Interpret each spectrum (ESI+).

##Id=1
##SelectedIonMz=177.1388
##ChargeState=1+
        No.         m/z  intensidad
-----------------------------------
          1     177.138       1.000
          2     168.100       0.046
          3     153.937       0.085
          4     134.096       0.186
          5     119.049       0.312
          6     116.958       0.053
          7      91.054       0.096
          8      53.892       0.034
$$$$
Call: C11H17N2+; most likely C11H16N2 as [M+H]+. No structure assigned. Observed at 7.9 min.

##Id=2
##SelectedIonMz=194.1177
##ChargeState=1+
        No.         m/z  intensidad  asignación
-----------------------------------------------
          1     194.118       1.000 C11H16NO2+ (precursor)
          2     148.977       0.167
          3     135.044       0.661   C8H7O2+
          4     130.966       0.072
          5     129.979       0.076
          6     112.967       0.100
          7     111.968       0.175
          8      71.952       0.100
          9      70.942       0.043
         10      58.066       0.199    C3H8N+
$$$$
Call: C11H16NO2+; most likely C11H16NO2 as [M]+. No structure assigned. Confidence 0.75. Observed at 7.9 min.
Possible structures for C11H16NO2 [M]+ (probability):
- (4-carboxyphenyl)methyl-trimethylazanium, C[N+](C)(C)Cc1ccc(C(=O)O)cc1 0.53
- something else 0.47

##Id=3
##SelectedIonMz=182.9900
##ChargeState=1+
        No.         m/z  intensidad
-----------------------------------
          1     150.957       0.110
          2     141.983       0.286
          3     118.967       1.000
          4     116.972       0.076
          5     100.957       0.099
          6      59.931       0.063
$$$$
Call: Likely inorganic or metal-containing ion. Confidence 0.80. Observed at 8.0 min.

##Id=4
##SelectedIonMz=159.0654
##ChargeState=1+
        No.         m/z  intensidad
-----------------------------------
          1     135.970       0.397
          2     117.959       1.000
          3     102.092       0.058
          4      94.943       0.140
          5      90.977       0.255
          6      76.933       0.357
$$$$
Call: Likely inorganic or metal-containing ion. Confidence 0.80. Observed at 8.0 min.

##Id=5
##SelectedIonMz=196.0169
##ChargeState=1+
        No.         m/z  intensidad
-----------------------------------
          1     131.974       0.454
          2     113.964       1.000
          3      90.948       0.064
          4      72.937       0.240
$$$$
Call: Likely inorganic or metal-containing ion. Confidence 0.80. Observed at 8.0 min.

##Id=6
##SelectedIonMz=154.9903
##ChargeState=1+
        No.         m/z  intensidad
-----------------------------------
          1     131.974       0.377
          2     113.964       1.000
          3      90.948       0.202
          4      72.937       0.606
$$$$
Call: Likely inorganic or metal-containing ion. Confidence 0.80. Observed at 8.0 min.

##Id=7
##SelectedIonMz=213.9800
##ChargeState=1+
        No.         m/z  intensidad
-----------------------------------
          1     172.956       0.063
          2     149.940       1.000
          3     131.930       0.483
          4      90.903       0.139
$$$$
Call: Likely inorganic or metal-containing ion. Confidence 0.80. Observed at 8.1 min.

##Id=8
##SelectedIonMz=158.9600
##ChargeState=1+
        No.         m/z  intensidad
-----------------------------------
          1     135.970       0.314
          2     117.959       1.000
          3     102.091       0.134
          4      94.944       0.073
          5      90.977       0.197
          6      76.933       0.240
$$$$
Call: Likely inorganic or metal-containing ion. Confidence 0.80. Observed at 8.2 min.

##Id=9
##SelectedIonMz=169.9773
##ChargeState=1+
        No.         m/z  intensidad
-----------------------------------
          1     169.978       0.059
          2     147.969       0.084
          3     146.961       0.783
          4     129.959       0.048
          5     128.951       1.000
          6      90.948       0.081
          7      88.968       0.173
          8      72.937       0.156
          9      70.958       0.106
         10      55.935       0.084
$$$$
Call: Likely inorganic or metal-containing ion. Confidence 0.80. Observed at 8.2 min.

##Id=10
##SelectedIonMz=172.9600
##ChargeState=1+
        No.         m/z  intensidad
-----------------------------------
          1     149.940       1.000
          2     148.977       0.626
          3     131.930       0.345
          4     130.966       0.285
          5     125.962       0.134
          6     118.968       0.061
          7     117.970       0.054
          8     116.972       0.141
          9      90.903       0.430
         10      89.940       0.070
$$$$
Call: Likely inorganic or metal-containing ion. Confidence 0.80. Observed at 8.3 min.

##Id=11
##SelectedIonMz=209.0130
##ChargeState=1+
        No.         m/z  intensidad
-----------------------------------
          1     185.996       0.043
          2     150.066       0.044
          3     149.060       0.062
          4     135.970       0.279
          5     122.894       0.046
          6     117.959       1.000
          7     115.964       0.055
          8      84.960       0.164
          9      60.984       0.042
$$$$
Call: Likely inorganic or metal-containing ion. Confidence 0.80. Observed at 8.3 min.

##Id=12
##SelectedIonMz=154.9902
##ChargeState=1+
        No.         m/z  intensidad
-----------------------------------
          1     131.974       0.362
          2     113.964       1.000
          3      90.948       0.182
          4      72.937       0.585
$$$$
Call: Likely inorganic or metal-containing ion. Confidence 0.80. Observed at 8.4 min.

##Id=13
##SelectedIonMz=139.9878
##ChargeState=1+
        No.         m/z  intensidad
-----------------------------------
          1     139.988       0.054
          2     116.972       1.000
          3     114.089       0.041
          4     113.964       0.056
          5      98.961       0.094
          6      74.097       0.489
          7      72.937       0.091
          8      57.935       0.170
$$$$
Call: Likely inorganic or metal-containing ion. A better scan would help confirm this. Confidence 0.78. Observed at 8.4 min.

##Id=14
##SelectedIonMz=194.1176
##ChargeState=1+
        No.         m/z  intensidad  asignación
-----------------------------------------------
          1     194.117       1.000 C11H16NO2+ (precursor)
          2     148.977       0.183
          3     135.044       0.651   C8H7O2+
          4     130.966       0.097
          5     129.979       0.070
          6     112.967       0.080
          7     111.984       0.057
          8     111.968       0.158
          9     107.049       0.034    C7H7O+
         10      58.066       0.198    C3H8N+
$$$$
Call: C11H16NO2+; most likely C11H16NO2 as [M]+. No structure assigned. Confidence 0.75. Observed at 8.4 min.
Possible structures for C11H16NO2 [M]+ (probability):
- (4-carboxyphenyl)methyl-trimethylazanium, C[N+](C)(C)Cc1ccc(C(=O)O)cc1 0.53
- something else 0.47

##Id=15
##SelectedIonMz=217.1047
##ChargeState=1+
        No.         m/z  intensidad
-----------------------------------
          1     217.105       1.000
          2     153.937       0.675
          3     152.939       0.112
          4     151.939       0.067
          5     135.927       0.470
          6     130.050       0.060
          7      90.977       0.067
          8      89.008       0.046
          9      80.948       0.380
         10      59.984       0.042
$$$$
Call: Likely inorganic or metal-containing ion. Confidence 0.80. Observed at 8.4 min.

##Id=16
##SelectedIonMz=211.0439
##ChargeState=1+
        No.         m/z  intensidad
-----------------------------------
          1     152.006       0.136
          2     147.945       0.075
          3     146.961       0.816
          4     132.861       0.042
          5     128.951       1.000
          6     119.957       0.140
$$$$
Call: Likely inorganic or metal-containing ion. Confidence 0.80. Observed at 8.5 min.

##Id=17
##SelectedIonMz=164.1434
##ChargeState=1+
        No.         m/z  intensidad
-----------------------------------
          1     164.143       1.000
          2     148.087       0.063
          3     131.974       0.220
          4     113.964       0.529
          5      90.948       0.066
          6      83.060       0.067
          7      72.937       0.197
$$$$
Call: Likely inorganic or metal-containing ion. A better scan would help confirm this. Confidence 0.78. Observed at 8.5 min.

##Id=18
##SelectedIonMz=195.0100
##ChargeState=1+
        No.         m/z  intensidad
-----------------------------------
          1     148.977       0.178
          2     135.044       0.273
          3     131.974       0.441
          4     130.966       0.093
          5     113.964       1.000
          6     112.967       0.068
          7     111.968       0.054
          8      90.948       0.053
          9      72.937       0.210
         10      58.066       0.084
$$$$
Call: Likely inorganic or metal-containing ion. Confidence 0.80. Observed at 8.5 min.

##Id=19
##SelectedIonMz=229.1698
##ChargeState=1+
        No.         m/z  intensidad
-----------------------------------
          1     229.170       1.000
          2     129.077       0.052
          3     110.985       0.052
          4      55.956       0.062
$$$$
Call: Ion formula probably C15H21N2+. A better scan would help confirm this. Observed at 8.6 min.

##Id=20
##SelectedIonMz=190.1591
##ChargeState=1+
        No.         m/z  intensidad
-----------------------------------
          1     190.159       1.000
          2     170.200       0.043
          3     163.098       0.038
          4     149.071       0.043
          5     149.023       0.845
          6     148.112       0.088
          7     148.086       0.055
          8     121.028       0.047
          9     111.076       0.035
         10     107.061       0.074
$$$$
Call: Ion formula C13H20N+; adduct and structure open. A better scan would help confirm this. Observed at 8.6 min.

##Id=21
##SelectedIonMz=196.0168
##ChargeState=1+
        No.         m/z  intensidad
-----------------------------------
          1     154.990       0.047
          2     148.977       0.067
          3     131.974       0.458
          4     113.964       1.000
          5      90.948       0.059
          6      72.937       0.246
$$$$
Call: Likely inorganic or metal-containing ion. Confidence 0.80. Observed at 8.6 min.

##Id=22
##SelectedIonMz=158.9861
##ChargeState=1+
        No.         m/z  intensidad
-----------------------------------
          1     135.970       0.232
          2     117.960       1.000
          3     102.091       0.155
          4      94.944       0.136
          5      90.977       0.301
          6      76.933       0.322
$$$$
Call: Likely inorganic or metal-containing ion. Confidence 0.80. Observed at 8.6 min.

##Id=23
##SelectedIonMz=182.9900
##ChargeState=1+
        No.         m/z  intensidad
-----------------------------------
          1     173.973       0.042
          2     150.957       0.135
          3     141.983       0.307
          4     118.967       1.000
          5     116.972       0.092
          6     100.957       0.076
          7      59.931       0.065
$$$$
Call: Likely inorganic or metal-containing ion. Confidence 0.80. Observed at 8.6 min.

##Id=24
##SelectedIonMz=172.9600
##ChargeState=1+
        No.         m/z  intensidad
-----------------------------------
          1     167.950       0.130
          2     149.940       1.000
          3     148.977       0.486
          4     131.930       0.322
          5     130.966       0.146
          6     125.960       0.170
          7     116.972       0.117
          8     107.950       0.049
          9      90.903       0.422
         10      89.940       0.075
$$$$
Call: Likely inorganic or metal-containing ion. Confidence 0.80. Observed at 8.6 min.

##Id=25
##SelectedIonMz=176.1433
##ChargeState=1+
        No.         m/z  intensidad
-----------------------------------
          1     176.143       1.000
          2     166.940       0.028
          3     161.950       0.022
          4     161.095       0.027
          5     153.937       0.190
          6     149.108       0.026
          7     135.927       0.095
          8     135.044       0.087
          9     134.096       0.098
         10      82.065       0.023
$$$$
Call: Ion formula C12H18N+; adduct and structure open. A better scan would help confirm this. Observed at 8.7 min.

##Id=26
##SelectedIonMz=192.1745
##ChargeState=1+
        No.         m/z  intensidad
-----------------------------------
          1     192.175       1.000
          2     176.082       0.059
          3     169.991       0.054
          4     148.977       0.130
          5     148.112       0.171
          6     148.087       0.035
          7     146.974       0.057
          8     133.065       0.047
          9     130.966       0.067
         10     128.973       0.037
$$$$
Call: Ion formula C13H22N+; adduct and structure open. A better scan would help confirm this. Observed at 8.7 min.

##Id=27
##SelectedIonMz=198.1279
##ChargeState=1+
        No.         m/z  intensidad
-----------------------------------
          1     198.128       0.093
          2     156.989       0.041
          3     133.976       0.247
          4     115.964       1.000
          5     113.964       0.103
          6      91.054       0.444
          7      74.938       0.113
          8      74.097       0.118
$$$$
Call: Ion formula C14H16N+; adduct and structure open. Some main peaks are unassigned, so the spectrum may be mixed. Observed at 8.8 min.

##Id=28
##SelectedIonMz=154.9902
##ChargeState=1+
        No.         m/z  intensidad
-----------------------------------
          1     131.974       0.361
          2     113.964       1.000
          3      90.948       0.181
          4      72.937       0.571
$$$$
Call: Likely inorganic or metal-containing ion. Confidence 0.80. Observed at 8.8 min.

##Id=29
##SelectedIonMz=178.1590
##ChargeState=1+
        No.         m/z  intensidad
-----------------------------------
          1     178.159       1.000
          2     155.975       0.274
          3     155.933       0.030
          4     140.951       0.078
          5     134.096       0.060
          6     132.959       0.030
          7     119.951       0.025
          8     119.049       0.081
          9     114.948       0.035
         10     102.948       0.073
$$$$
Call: Ion formula C12H20N+; adduct and structure open. A better scan would help confirm this. Observed at 8.8 min.

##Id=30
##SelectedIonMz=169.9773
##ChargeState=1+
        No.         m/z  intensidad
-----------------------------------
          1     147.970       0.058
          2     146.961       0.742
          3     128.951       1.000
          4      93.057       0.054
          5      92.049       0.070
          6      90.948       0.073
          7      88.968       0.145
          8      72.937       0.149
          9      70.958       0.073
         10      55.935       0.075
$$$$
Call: Likely inorganic or metal-containing ion. Confidence 0.80. Observed at 8.9 min.

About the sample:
Mass spectrometer: Q Exactive
This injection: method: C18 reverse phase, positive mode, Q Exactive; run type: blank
Title: CMI - SEED - Cecum Metabolomics
